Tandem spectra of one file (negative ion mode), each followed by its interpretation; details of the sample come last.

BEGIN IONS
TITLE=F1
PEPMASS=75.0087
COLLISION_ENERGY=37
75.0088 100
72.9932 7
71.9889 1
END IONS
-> Likely formula C2H4O3 ([M-H]-, ion C2H3O3-). Retention time: 26.4 min.

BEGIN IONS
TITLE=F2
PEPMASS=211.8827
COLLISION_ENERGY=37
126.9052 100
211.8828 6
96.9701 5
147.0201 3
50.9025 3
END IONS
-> Likely inorganic or metal-containing ion. Retention time: 26.4 min.

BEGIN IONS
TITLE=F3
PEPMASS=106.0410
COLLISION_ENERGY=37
106.0409 100 C5H4N3- (precursor)
65.0143 19 C3HN2- (C2H3N lost)
79.0301 8 C4H3N2- (HCN lost)
72.3706 7
54.7098 5
52.8673 4
62.6232 4
END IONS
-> Likely formula C5H5N3 ([M-H]-, ion C5H4N3-). Retention time: 26.5 min.

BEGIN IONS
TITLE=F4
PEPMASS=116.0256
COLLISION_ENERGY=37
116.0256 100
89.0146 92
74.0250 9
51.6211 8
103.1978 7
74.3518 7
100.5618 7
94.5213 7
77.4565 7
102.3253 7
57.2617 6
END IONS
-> Likely formula C6H3N3 ([M-H]-, ion C6H2N3-). The spectrum may be mixed. Retention time: 26.6 min.
Ranked candidates for C6H3N3 [M-H]-: prop-1-ene-1,1,3-tricarbonitrile, N#CCC=C(C#N)C#N: 0.11; 1H-pyrrole-3,4-dicarbonitrile, N#Cc1c[nH]cc1C#N: 0.04; 1H-pyrrole-2,3-dicarbonitrile, N#Cc1cc[nH]c1C#N: 0.03; not listed: 0.82

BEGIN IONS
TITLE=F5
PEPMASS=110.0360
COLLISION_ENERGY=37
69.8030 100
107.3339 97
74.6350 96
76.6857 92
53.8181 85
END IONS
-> Ion formula probably C4H4N3O-. Another ion of the same compound would help confirm this. Some main peaks are unassigned, so the spectrum may be mixed. Retention time: 26.8 min.

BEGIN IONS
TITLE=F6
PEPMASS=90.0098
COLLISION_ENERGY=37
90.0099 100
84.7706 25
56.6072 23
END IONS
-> Ion formula C4N3-; adduct and structure open. Another ion of the same compound would help confirm this. Retention time: 26.8 min.

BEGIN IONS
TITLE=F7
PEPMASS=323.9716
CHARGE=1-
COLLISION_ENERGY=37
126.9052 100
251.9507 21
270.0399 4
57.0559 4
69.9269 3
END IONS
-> Likely inorganic or metal-containing ion. Retention time: 27.0 min.

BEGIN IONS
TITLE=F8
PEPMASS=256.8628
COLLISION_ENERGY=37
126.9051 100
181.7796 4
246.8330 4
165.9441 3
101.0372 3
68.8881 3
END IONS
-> Likely inorganic or metal-containing ion. Retention time: 27.1 min.

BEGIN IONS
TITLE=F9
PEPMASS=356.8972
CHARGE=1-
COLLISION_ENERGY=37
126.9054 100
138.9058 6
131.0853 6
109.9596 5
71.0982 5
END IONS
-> Likely inorganic or metal-containing ion. Retention time: 27.1 min.

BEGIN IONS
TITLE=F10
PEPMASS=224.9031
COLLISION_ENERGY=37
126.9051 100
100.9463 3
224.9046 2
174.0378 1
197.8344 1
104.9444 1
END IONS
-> Likely inorganic or metal-containing ion. Retention time: 27.1 min.

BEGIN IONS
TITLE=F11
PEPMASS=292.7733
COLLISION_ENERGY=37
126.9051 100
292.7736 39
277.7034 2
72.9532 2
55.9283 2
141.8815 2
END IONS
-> Likely inorganic or metal-containing ion. Retention time: 27.1 min.

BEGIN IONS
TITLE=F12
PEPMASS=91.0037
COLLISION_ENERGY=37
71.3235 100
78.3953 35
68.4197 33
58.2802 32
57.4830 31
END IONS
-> Ion formula C2H3O4-; adduct and structure open. Another ion of the same compound would help confirm this. Some main peaks are unassigned, so the spectrum may be mixed. Retention time: 27.2 min.

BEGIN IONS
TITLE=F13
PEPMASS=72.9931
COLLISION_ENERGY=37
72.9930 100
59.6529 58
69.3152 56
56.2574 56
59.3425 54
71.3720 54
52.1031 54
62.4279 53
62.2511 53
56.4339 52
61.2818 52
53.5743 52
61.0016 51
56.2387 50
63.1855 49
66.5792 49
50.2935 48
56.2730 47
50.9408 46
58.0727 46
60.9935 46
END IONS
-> Ion formula C2HO3-; adduct and structure open. Some main peaks are unassigned, so the spectrum may be mixed. Retention time: 27.2 min.

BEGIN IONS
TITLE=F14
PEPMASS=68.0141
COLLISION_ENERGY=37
68.0142 100 C3H2NO- (precursor)
50.0034 84 C3N- (H2O lost)
65.9986 2
57.8977 2
END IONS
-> Likely formula C3H3NO ([M-H]-, ion C3H2NO-). Retention time: 27.2 min.

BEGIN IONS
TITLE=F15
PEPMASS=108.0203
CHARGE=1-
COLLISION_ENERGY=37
90.0097 100 C4N3- (H2O lost)
108.0202 19 C4H2N3O- (precursor)
64.0062 12 C3N2-•
72.0934 10
70.9697 10
98.8553 9
END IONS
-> Likely formula C4H3N3O ([M-H]-, ion C4H2N3O-). Retention time: 27.2 min.

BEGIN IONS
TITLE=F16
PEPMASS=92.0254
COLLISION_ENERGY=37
65.0145 100 C3HN2- (HCN lost)
92.0256 19 C4H2N3- (precursor)
71.1742 3
END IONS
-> Ion formula probably C4H2N3-. This scan alone may not settle the call. Retention time: 27.3 min.

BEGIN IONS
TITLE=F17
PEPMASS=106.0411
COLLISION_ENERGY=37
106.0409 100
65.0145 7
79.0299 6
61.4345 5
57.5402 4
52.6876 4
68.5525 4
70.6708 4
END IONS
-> Likely formula C5H5N3 ([M-H]-, ion C5H4N3-). Retention time: 27.4 min.

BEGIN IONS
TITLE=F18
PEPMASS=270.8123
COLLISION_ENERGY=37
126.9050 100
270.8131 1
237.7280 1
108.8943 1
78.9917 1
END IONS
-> Likely inorganic or metal-containing ion. Retention time: 27.4 min.

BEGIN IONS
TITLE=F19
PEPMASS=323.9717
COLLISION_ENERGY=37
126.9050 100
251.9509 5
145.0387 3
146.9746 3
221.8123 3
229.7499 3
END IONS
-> Likely inorganic or metal-containing ion. Retention time: 27.4 min.

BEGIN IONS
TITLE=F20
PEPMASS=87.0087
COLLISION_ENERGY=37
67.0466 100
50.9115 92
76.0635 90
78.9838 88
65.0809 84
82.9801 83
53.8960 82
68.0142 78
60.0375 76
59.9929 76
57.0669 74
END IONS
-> Ion formula probably C3H3O3-. Some main peaks are unassigned, so the spectrum may be mixed. Retention time: 27.4 min.

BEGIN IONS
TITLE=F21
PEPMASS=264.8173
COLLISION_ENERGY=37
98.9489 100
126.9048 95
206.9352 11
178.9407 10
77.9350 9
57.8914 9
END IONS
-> Likely inorganic or metal-containing ion. Retention time: 27.5 min.

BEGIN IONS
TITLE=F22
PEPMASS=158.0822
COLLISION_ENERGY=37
72.0456 100 C3H6NO- (C4H6O2 lost)
158.0830 33 C7H12NO3- (precursor)
62.0743 18
64.0854 18
116.0717 17 C5H10NO2- (C2H2O lost)
END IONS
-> Likely formula C7H13NO3 ([M-H]-, ion C7H12NO3-). Retention time: 27.5 min.
Ranked candidates for C7H13NO3 [M-H]-: 3-[acetyl(methyl)amino]-2-methylpropanoic acid, CC(=O)N(C)CC(C)C(=O)O: 0.07; CC(=O)NCC(=O)C(C)(C)O (in silico): 0.03; not listed: 0.90

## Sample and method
Organism or sample type: Mus musculus
Acquired on: Thermo Q Exactive Plus Orbitrap
Preparation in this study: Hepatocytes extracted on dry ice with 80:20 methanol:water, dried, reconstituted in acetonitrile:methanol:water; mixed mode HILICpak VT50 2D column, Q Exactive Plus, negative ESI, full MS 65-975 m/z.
Genotype: GLS2 knockout
Time: 60 min after glutamine
Material: primary hepatocytes
Treatment: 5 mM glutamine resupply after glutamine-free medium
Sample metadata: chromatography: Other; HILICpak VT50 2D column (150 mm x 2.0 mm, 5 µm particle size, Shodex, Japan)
Data set: GLS2KO vs WT mouse hepatocytes
Repository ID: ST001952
